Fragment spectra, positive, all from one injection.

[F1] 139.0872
93.046 (19, C5H5N2+ (C2H6O lost)), 96.068 (22), 109.077 (233, C6H9N2+ (CH2O lost)), 110.079 (15), 111.096 (19), 121.076 (379, C7H9N2+ (H2O lost)), 122.079 (32), 126.042 (17), 127.014 (31), 139.088 (999, C7H11N2O+ (precursor))
Annotation: Ion C7H11N2O+, likely [M+H]+ of C7H10N2O; structure open. A better scan would help confirm this. Estimated probability 0.92. Retention time: 66 s.
Ranked candidates for C7H10N2O [M+H]+: 14% 2-(3-methylpyrazin-2-yl)ethanol, Cc1nccnc1CCO; 86% none of these

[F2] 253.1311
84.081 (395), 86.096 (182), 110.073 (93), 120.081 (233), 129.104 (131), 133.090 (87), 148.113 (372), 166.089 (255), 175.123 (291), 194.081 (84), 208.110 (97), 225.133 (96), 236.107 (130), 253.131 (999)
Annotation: Mass differences fit CH3NO to 208.110. Fragments with one fitting formula: 148.113 C10H14N+, 120.081 C8H10N+, 86.096 C5H12N+, 84.081 C5H10N+. Often a marker: 120.081 (phenylalanine immonium), 86.096 (leucine or isoleucine immonium), 84.081 (lysine or pipecolate immonium); isomers are possible. Ranked ion formulas (unconfirmed): C11H17N4O3+ (score 0.44, explains 56%). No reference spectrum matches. Retention time: 67 s.

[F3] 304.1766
76.040 (144, C2H6NO2+), 84.081 (803, C5H10N+), 85.083 (227), 86.098 (637, C5H12N+), 110.071 (692, C5H8N3+), 116.072 (155, C5H10NO2+), 122.073 (178, C8H10O+•), 129.103 (999, C6H13N2O+), 136.062 (311, C5H6N5+), 167.094 (203), 195.086 (214), 228.171 (138), 253.089 (147), 285.170 (156)
Annotation: [M+H]+ of C15H21N5O2; a weak lead is N=C(N)NCCCC1NC(=O)C(Cc2ccccc2)NC1=O or something close to it. A better scan would help confirm this. Estimated probability 0.59. Retention time: 68 s.
Ranked candidates for C15H21N5O2 [M+H]+: 59% N=C(N)NCCCC1NC(=O)C(Cc2ccccc2)NC1=O; 41% none of these

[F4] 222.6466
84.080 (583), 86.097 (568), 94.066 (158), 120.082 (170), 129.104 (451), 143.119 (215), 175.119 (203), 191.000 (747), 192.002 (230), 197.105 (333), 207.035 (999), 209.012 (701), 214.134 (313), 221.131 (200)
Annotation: No formula scored well. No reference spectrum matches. Retention time: 70 s.

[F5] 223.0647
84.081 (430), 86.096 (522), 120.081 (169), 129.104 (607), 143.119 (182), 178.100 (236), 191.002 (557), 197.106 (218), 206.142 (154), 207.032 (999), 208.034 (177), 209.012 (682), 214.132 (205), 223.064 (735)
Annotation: Fragments with one fitting formula: 120.081 C8H10N+, 84.081 C5H10N+. Often a marker: 120.081 (phenylalanine immonium), 84.081 (lysine or pipecolate immonium); isomers are possible. No formula scored well. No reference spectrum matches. Retention time: 71 s.

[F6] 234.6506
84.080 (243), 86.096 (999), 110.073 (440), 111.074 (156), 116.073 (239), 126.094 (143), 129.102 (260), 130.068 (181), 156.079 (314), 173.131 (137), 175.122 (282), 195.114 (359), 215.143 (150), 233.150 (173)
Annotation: No formula scored well. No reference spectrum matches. Retention time: 71 s.

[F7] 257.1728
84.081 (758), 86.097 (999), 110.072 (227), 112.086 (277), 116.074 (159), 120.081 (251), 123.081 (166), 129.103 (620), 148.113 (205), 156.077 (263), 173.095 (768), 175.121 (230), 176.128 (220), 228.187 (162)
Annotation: Fragments with one fitting formula: 120.081 C8H10N+, 86.097 C5H12N+, 84.081 C5H10N+. Often a marker: 120.081 (phenylalanine immonium), 86.097 (leucine or isoleucine immonium), 84.081 (lysine or pipecolate immonium); isomers are possible. No formula scored well. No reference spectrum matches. Retention time: 72 s.

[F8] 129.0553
77.039 (20), 78.996 (16), 83.048 (42, C5H7O+ (CH2O2 lost)), 101.060 (154, C5H9O2+ (CO lost)), 102.064 (38), 104.060 (16), 105.020 (23), 109.005 (24), 110.975 (24), 111.024 (16), 111.044 (67, C6H7O2+ (H2O lost)), 112.019 (20), 112.089 (16), 129.056 (999, C6H9O3+ (precursor))
Annotation: Ion C6H9O3+, likely [M+H]+ of C6H8O3; structure open. A better scan would help confirm this. Estimated probability 0.83. Retention time: 73 s.
Ranked candidates for C6H8O3 [M+H]+: 5% Sotolon, CC1=C(O)C(=O)OC1C; 3% 5-acetyloxolan-2-one, CC(=O)C1CCC(=O)O1; 3% 5-hydroxy-6-methyl-4H-pyran-3-one, CC1=C(O)CC(=O)CO1; 89% none of these

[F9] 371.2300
84.045 (83, C4H6NO+), 84.082 (232, C5H10N+), 86.097 (168, C5H12N+), 101.107 (46, C5H13N2+), 129.068 (52), 129.103 (167, C6H13N2O+), 130.051 (65, C5H8NO3+), 130.087 (210, C6H12NO2+), 147.114 (102, C6H15N2O2+), 173.093 (89, C7H13N2O3+), 197.130 (67, C10H17N2O2+), 199.183 (46), 205.100 (49), 371.230 (999, C17H31N4O5+ (precursor))
Annotation: The ion is C17H31N4O5+. A better scan would help confirm this. Estimated probability 0.91. Retention time: 73 s.

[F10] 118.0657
78.036 (6), 90.045 (10), 91.054 (120, C7H7+ (HCN lost)), 91.103 (5), 92.061 (6), 95.033 (7), 116.048 (5), 118.066 (999, C8H8N+ (precursor))
Annotation: The ion is C8H8N+. A better scan would help confirm this. Estimated probability 0.98. Retention time: 77 s.

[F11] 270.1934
86.096 (133, C5H12N+), 98.061 (125, C5H8NO+), 110.070 (115), 112.082 (62), 113.107 (104, C6H13N2+), 116.071 (97, C5H10NO2+), 120.084 (58), 138.130 (58), 164.074 (67), 183.151 (213), 211.145 (591, C11H19N2O2+ (CH5N3 lost)), 212.149 (72), 253.165 (67, C12H21N4O2+ (NH3 lost)), 270.194 (999, C12H24N5O2+ (precursor))
Annotation: Ion C12H24N5O2+, likely [M+H]+ of C12H23N5O2; structure open. A better scan would help confirm this. Estimated probability 0.70. Retention time: 77 s.
Ranked candidates for C12H23N5O2 [M+H]+: 24% cyclo(L-Leu-Arg), CC(C)CC1NC(=O)C(CCCNC(=N)N)NC1=O; 3% CCC(C)C1NC(=O)C(CCCNC(=N)N)NC1=O (in silico); 73% none of these

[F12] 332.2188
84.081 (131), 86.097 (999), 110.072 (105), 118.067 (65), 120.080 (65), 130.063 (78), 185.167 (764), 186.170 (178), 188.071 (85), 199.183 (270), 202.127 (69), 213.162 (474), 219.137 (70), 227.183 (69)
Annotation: The ion is C15H30N3O5+. A better scan would help confirm this. Some main peaks are unassigned, so the spectrum may be mixed. Retention time: 79 s.

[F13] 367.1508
86.097 (230, C5H12N+), 118.065 (240, C8H8N+), 130.066 (347, C9H8N+), 132.081 (286, C9H10N+), 144.081 (337, C10H10N+), 146.061 (760, C9H8NO+), 188.070 (631), 205.097 (282, C11H13N2O2+), 218.068 (230, C11H10N2O3+•), 229.098 (664, C13H13N2O2+), 276.123 (351, C15H18NO4+ (C2H5NO3 lost)), 332.117 (379), 349.139 (999, C17H21N2O6+ (H2O lost)), 350.142 (276)
Annotation: [M+H]+ of C17H22N2O7; best candidate, uncertain: 1-beta-D-Glucopyranosyl-L-tryptophan, NC(Cc1cn(C2OC(CO)C(O)C(O)C2O)c2ccccc12)C(=O)O. Estimated probability 0.67. Retention time: 82 s.
Ranked candidates for C17H22N2O7 [M+H]+: 67% 1-beta-D-Glucopyranosyl-L-tryptophan, NC(Cc1cn(C2OC(CO)C(O)C(O)C2O)c2ccccc12)C(=O)O; 9% Tryptophan 2-C-mannoside, NC(Cc1c(C2OC(CO)C(O)C(O)C2O)[nH]c2ccccc12)C(=O)O; 24% none of these

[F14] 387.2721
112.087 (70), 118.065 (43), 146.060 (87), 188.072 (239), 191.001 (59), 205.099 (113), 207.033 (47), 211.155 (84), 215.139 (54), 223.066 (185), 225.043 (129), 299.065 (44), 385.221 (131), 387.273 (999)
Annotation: The ion is C17H35N6O4+. A better scan would help confirm this. Retention time: 83 s.

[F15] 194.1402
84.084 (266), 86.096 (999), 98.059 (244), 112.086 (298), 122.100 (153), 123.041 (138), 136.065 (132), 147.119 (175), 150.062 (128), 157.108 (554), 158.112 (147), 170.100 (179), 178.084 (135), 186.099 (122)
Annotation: Tentative composition C9H16N5+. A better scan would help confirm this. Some main peaks are unassigned, so the spectrum may be mixed. Retention time: 84 s.

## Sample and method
Source: Eggerthella lenta
MS platform: maXis
Preparation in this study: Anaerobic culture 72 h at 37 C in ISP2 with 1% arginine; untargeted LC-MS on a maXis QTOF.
Run details: setting: anaerobic, 37 C; strain: ATCC25559; method: maXis; time: 72 h; medium: ISP2 with 1% arginine
Title: UCSF E lenta cultures of 30 isolates
MassIVE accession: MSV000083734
